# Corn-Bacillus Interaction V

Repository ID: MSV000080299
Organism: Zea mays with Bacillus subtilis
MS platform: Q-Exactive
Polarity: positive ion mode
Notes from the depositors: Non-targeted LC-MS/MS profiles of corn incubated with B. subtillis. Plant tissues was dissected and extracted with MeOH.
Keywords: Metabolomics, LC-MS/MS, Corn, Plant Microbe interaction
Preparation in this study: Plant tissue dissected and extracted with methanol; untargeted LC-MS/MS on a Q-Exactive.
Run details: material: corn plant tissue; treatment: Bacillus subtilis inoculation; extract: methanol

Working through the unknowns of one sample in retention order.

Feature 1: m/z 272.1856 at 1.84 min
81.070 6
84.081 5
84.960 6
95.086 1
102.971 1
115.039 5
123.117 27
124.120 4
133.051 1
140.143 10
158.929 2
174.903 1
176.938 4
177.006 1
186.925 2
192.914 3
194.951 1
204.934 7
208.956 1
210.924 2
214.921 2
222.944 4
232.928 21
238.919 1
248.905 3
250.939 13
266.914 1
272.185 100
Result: Likely formula C14H25NO4 ([M+H]+, ion C14H26NO4+).

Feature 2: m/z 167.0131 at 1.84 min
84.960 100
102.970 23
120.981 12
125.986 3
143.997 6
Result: Reads as inorganic or metal-containing ion. (p = 0.80)

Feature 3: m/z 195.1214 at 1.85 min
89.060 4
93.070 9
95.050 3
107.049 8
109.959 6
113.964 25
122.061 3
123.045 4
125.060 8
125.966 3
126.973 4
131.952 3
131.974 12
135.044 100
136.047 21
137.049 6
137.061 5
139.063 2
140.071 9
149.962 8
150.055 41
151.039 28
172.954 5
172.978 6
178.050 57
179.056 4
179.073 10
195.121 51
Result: Composition C11H16NO2+; not identified further. What was isolated is the M+1 isotope of that ion.

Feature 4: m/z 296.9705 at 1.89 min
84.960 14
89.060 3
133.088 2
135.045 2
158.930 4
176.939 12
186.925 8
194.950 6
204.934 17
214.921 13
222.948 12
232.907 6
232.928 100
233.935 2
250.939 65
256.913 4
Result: Reads as inorganic or metal-containing ion. (p = 0.80)

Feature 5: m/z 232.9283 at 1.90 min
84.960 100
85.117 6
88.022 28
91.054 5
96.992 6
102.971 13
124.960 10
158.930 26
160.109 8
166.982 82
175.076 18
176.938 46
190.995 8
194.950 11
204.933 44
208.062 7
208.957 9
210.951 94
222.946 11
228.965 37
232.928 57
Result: Reads as inorganic or metal-containing ion. (p = 0.80)

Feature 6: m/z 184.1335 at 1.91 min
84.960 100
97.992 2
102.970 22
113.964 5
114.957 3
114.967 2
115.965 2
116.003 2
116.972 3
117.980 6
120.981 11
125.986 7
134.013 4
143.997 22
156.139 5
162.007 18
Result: Composition C10H18NO2+; not identified further. Another ion of the same compound would help confirm this. Some main peaks are unassigned, so the spectrum may be mixed.

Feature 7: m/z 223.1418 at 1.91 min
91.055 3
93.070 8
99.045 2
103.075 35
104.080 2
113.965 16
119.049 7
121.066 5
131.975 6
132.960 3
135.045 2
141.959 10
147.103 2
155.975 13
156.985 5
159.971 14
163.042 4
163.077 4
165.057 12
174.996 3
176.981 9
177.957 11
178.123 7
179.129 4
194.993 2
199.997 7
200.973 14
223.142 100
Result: Composition C10H20N2NaO2+; not identified further. Another ion of the same compound would help confirm this.

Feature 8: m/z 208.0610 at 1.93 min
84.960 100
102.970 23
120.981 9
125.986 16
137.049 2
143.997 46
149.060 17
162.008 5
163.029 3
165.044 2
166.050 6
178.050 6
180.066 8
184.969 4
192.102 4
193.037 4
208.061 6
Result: Likely calcium adduct ion: CaC4H14N3O4+. (p = 0.82)

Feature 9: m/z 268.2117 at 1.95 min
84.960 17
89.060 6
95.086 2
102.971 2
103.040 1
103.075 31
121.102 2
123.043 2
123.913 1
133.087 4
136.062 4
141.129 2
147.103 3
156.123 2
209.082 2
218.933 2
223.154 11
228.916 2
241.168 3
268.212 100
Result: Likely formula C12H26O5 ([M+NH4]+, ion C12H30NO5+). A better scan would help confirm this. (p = 0.72).
Peaks:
m/z 89.060 C4H9O2+
m/z 95.086 C7H11+
m/z 103.075 C5H11O2+
m/z 121.102 C9H13+
m/z 223.154 C10H23O5+ (C2H7N lost)
m/z 268.212 C12H30NO5+ precursor
Possible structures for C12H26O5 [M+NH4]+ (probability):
11% 1-[2-[2-[2-(2-methoxyethoxy)ethoxy]ethoxy]ethoxy]propane, CCCOCCOCCOCCOCCOC
89% none of these

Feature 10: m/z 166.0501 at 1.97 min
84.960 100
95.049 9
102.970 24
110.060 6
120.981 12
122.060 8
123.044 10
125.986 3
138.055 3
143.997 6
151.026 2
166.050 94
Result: Composition C8H8NO3+; not identified further. May be an in-source fragment. Some main peaks are unassigned, so the spectrum may be mixed.

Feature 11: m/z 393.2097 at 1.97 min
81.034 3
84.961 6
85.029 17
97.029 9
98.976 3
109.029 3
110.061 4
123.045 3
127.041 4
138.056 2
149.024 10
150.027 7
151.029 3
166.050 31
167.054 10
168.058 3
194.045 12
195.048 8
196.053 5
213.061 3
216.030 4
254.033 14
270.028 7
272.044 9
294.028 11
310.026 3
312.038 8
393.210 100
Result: Best ion formula, uncertain: C16H34NaO9+. Another ion of the same compound would help confirm this.

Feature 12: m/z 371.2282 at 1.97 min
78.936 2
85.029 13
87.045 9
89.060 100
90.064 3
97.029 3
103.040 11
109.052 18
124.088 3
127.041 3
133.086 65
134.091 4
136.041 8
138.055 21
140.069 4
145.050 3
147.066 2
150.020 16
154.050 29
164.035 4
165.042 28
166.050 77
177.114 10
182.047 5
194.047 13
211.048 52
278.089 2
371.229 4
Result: Tentatively Octaethylene glycol, OCCOCCOCCOCCOCCOCCOCCOCCO (C16H34O9, [M+H]+). Some main peaks are unassigned, so the spectrum may be mixed.

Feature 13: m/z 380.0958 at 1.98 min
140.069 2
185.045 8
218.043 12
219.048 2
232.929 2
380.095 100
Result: [M+Na]+ of C15H19NO9; a weak lead is HMBOA + O-Hex, COc1ccc2c(c1)OC(OC1OC(CO)C(O)C(O)C1O)C(=O)N2 or something close to it. (p = 0.69).
Peaks:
m/z 140.069 C5H11NNaO2+
m/z 185.045 C8H9O5+
m/z 218.043 C9H9NNaO4+
m/z 380.095 C15H19NNaO9+ precursor
Possible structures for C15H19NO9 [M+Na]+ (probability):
69% HMBOA + O-Hex, COc1ccc2c(c1)OC(OC1OC(CO)C(O)C(O)C1O)C(=O)N2
8% cyclo-dopa 5-O-glucoside, O=C(O)C1Cc2cc(OC3OC(CO)C(O)C(O)C3O)c(O)cc2N1
3% O=C1Nc2ccc(CO)cc2OC1OC1OC(CO)C(O)C(O)C1O
20% none of these

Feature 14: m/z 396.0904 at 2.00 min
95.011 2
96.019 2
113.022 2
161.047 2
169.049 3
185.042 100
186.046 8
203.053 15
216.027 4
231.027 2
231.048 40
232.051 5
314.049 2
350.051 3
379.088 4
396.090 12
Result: Likely DIMBOA + O-Hex, COc1ccc2c(c1)OC(OC1OC(CO)C(O)C(O)C1O)C(=O)N2O or a close isomer (C15H19NO10, [M+Na]+). (p = 0.85).
Peaks:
m/z 185.042 C6H10NaO5+
m/z 203.053 C6H12NaO6+
m/z 231.048 C7H12NaO7+
m/z 396.090 C15H19NNaO10+ precursor
Possible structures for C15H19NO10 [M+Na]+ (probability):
85% DIMBOA + O-Hex, COc1ccc2c(c1)OC(OC1OC(CO)C(O)C(O)C1O)C(=O)N2O
15% none of these

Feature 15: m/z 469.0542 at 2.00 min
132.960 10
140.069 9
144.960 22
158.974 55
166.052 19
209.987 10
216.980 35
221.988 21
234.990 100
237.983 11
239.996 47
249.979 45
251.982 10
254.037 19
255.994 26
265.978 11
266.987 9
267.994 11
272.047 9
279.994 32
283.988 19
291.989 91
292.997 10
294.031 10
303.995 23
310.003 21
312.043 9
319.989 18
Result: Reads as metal adduct ion. (p = 0.52)

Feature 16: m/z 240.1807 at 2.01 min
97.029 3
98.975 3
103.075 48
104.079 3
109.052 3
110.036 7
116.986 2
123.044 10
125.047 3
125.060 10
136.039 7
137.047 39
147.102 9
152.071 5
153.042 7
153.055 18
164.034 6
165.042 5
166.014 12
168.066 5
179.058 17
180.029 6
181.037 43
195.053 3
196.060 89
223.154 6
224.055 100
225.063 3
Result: Composition C10H26NO5+; not identified further. Some main peaks are unassigned, so the spectrum may be mixed.

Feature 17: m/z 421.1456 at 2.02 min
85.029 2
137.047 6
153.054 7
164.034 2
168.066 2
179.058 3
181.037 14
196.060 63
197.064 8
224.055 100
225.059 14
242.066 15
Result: Likely COc1ccc2c(c1OC)OC(OC1OC(CO)C(O)C(O)C1O)C(=O)N2O or a close isomer (C16H21NO11, [M+NH4]+). Likely class: Organooxygen compounds. (p = 0.72).
Peaks:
m/z 153.054 C8H9O3+
m/z 181.037 C8H7NO4+•
m/z 196.060 C9H10NO4+
m/z 224.055 C10H10NO5+
m/z 242.066 C10H12NO6+
Possible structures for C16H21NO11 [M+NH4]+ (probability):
72% COc1ccc2c(c1OC)OC(OC1OC(CO)C(O)C(O)C1O)C(=O)N2O
28% none of these

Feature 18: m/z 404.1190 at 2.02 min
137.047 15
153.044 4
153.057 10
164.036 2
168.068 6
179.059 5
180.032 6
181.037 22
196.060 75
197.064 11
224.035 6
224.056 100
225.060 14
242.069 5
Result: [M+H]+ of C16H21NO11; a weak lead is COc1ccc2c(c1OC)OC(OC1OC(CO)C(O)C(O)C1O)C(=O)N2O or something close to it. (p = 0.58).
Peaks:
m/z 137.047 C7H7NO2+•
m/z 153.057 C11H7N+•
m/z 181.037 C8H7NO4+•
m/z 196.060 C9H10NO4+
m/z 224.056 C10H10NO5+
Possible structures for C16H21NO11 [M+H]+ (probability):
58% COc1ccc2c(c1OC)OC(OC1OC(CO)C(O)C(O)C1O)C(=O)N2O
3% COc1cc2c(cc1OC)N(O)C(=O)C(OC1OC(CO)C(O)C(O)C1O)O2 (in silico)
39% none of these

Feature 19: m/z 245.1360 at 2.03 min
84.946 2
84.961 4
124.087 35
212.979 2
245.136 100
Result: Best ion formula, uncertain: C10H22NaO5+. A better scan would help confirm this.
